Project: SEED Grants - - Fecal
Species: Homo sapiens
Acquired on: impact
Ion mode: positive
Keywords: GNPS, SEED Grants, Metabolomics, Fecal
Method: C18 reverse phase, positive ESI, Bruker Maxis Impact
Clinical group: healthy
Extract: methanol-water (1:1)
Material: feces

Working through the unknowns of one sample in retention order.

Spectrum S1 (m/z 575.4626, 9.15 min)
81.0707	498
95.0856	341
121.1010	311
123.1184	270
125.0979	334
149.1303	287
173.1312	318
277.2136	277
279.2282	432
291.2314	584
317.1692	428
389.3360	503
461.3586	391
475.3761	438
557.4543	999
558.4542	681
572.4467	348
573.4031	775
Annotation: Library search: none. No formula scored well. Mass differences fit H2O to 557.4543. By mass alone: 123.1184 C9H15+, 81.0707 C6H9+.

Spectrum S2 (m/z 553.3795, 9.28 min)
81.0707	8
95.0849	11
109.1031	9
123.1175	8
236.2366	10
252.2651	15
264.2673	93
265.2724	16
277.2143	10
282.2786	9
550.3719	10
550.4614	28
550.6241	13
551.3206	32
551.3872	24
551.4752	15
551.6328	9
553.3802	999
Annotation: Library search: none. No formula scored well. By mass alone: 109.1031 C8H13+, 81.0707 C6H9+.

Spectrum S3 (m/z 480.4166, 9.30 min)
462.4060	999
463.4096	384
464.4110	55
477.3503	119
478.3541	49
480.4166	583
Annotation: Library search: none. Ranked ion formulas (unconfirmed): C28H54N3O3+ (67% of fragment height). If right, neutral C28H53N3O3, [M+H]+. Mass differences fit H2O to 462.4060.

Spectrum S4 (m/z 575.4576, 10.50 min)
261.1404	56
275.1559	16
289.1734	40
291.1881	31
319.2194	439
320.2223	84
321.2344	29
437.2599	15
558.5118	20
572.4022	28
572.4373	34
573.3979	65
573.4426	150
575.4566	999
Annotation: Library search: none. Ranked ion formulas (unconfirmed): C38H59N2O2+ (78% of fragment height).

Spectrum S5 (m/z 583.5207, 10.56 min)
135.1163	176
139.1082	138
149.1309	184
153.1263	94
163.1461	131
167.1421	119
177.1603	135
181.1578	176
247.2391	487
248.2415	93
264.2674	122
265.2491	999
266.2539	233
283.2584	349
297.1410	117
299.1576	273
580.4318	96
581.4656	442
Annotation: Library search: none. No formula scored well.

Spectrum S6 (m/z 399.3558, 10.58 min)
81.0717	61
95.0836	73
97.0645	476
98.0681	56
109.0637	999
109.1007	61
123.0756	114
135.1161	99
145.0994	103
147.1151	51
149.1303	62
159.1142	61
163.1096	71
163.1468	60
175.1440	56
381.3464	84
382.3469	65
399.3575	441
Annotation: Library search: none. Ranked ion formulas (unconfirmed): C23H47N2O3+ (84% of fragment height). By mass alone: 81.0717 C6H9+.

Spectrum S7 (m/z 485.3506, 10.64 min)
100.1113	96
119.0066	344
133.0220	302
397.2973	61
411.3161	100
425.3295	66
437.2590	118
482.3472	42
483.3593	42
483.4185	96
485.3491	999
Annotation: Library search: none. No formula scored well. Mass differences fit C2H4O2 to 425.3295. By mass alone: 100.1113 C6H14N+.

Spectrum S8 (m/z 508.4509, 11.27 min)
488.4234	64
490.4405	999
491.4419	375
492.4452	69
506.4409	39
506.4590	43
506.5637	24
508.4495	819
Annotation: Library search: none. Ranked ion formulas (unconfirmed): C30H58N3O3+ (59% of fragment height). Mass differences fit H2O to 490.4405.
